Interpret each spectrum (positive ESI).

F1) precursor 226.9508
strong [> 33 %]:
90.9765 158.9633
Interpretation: Reads as salt cluster ion (C3HO4F3Na3+). RT = 600 s

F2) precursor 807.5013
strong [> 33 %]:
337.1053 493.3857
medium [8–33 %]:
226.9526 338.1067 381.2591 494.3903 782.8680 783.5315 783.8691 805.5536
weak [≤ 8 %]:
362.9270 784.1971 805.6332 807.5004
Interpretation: Tentative composition C46H72NaO10+. RT = 569 s

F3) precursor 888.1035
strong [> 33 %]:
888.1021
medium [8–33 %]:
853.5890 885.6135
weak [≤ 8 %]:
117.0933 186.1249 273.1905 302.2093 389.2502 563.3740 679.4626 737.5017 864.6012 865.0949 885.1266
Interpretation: No formula scored well. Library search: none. RT = 560 s

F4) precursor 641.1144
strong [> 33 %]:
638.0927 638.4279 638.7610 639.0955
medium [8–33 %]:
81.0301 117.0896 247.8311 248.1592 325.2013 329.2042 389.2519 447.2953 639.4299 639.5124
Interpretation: Tentative composition C30H25O16+. A better scan would help confirm this. Much of the strong signal is not assigned to this ion. RT = 583 s

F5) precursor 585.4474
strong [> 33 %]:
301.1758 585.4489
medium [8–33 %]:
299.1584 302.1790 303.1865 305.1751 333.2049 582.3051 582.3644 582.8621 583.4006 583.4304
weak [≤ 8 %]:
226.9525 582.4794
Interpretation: Tentative composition C37H61O5+. A better scan would help confirm this. Much of the strong signal is not assigned to this ion. RT = 561 s

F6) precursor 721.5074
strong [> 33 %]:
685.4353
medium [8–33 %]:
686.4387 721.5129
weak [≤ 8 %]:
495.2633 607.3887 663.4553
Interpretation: Tentative composition C44H70N2O4P+. This ion alone may not settle the call. Much of the strong signal is not assigned to this ion. RT = 617 s

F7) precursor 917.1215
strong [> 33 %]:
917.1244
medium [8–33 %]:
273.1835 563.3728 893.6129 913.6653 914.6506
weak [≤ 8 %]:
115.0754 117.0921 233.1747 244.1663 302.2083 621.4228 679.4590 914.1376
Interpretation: Small ions: 115.0754 C6H11O2+. No formula scored well. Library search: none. RT = 573 s

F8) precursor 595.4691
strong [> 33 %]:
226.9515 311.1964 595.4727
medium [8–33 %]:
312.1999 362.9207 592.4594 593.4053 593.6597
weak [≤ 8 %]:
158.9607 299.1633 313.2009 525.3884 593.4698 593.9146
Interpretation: Tentative composition C39H63O4+. A better scan would help confirm this. RT = 589 s

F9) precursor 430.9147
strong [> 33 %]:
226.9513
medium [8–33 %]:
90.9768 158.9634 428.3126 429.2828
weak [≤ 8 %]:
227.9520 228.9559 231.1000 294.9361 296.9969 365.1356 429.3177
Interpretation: Reads as inorganic or metal-containing ion. RT = 598 s

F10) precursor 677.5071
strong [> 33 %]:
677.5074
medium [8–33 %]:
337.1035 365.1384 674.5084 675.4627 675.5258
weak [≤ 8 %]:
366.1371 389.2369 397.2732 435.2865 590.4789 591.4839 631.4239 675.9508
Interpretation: Tentative composition C37H70N2NaO7+. A better scan would help confirm this. RT = 561 s

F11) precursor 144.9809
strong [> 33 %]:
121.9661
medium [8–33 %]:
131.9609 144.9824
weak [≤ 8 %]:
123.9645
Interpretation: Reads as inorganic or metal-containing ion. RT = 599 s

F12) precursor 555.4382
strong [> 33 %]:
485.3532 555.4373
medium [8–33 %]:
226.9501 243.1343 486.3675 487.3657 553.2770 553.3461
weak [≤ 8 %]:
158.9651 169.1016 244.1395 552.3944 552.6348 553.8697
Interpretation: Tentative composition C36H59O4+. A better scan would help confirm this. Much of the strong signal is not assigned to this ion. RT = 580 s

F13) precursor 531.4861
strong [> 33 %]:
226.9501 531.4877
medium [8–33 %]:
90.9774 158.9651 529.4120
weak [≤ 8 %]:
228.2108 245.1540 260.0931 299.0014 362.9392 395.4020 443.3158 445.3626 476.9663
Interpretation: Ion formula C32H64N2NaO2+; adduct and structure open. This ion alone may not settle the call. RT = 581 s

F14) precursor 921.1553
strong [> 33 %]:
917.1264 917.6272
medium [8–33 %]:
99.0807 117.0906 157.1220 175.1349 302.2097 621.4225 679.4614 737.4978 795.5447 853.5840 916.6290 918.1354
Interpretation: Small ions: 99.0807 C6H11O+. No formula scored well. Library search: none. RT = 575 s

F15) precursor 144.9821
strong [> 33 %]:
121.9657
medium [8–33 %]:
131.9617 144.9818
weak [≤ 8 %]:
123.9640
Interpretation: Reads as inorganic or metal-containing ion. RT = 622 s

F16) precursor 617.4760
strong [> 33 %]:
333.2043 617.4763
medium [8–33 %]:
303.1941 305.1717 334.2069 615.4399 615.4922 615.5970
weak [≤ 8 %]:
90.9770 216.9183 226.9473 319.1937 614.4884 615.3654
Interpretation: Tentative composition C38H65O6+. RT = 592 s.
Peaks:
  m/z 617.4763 C38H65O6+ (precursor)
  m/z 333.2043 C20H29O4+
  m/z 303.1941 C19H27O3+

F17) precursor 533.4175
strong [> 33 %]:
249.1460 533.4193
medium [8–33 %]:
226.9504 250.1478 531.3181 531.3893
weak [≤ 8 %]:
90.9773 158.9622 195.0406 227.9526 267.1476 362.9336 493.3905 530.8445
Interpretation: Tentative composition C31H58NaO5+. RT = 568 s

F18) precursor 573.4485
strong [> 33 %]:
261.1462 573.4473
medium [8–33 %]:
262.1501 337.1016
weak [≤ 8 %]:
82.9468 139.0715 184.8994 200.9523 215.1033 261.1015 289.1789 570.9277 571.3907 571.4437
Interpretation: Tentative composition C36H61O5+. A better scan would help confirm this. RT = 562 s

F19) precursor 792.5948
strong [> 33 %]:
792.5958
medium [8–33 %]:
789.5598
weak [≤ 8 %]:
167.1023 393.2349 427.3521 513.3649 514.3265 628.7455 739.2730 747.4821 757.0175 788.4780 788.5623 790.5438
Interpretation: Ion formula C44H83NNaO9+; adduct and structure open. This ion alone may not settle the call. RT = 575 s

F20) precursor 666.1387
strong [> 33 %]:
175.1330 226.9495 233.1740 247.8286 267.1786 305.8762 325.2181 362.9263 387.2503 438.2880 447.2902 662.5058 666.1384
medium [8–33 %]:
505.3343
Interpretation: Reads as inorganic or metal-containing ion. A better scan would help confirm this. RT = 597 s

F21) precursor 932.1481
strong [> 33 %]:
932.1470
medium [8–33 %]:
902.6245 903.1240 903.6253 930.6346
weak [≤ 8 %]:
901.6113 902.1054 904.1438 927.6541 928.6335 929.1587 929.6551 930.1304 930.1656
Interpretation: No formula scored well. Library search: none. RT = 566 s

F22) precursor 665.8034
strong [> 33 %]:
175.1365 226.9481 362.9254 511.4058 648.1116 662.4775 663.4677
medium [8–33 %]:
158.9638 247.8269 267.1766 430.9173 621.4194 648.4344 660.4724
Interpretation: Reads as inorganic or metal-containing ion. A better scan would help confirm this. RT = 594 s

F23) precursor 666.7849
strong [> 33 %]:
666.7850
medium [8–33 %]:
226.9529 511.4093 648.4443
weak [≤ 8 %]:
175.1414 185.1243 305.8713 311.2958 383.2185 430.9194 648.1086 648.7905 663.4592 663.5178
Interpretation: Reads as inorganic or metal-containing ion. A better scan would help confirm this. RT = 594 s

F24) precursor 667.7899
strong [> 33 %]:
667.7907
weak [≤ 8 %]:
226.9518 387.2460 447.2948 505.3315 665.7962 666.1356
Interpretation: Reads as inorganic or metal-containing ion. A better scan would help confirm this. RT = 599 s

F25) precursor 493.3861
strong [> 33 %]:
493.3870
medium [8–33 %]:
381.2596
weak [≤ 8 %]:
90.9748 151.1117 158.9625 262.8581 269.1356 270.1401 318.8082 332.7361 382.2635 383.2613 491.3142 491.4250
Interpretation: C28H54NaO5+; most likely C28H54O5 as [M+Na]+. No structure assigned. A better scan would help confirm this. RT = 569 s.
Structure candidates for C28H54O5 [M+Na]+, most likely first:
  2-ethylhexyl 6-[6-(2-ethylhexoxy)-6-oxohexoxy]hexanoate, CCCCC(CC)COC(=O)CCCCCOCCCCCC(=O)OCC(CC)CCCC 17%
  other 83%
Peaks:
  m/z 493.3870 C28H54NaO5+ (precursor)
  m/z 381.2596 C20H38NaO5+ (C8H16 lost)
  m/z 269.1356 C12H22NaO5+
  m/z 151.1117 C10H15O+

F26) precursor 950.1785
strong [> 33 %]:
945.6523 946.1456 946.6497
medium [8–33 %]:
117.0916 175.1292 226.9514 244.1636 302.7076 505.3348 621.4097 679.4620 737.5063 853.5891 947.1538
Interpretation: Small ions: 117.0916 C6H13O2+. No formula scored well. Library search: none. RT = 587 s

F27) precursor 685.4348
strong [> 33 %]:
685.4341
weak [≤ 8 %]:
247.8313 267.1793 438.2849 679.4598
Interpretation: Tentative composition C42H63NaO4P+. This ion alone may not settle the call. RT = 614 s

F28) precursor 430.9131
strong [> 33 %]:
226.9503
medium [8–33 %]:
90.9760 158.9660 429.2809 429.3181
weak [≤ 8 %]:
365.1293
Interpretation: Reads as inorganic or metal-containing ion. RT = 621 s

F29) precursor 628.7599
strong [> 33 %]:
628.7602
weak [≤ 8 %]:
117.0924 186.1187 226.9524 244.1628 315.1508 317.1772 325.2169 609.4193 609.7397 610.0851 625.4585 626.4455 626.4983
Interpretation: Reads as inorganic or metal-containing ion. A better scan would help confirm this. RT = 566 s

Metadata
Organism: Homo sapiens
Mass spectrometer: maXis
Preparation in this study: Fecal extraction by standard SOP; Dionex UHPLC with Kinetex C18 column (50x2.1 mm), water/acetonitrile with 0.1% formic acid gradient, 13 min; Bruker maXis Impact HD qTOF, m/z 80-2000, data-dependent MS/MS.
Sample metadata: material: feces
Project: Danone fermentation study
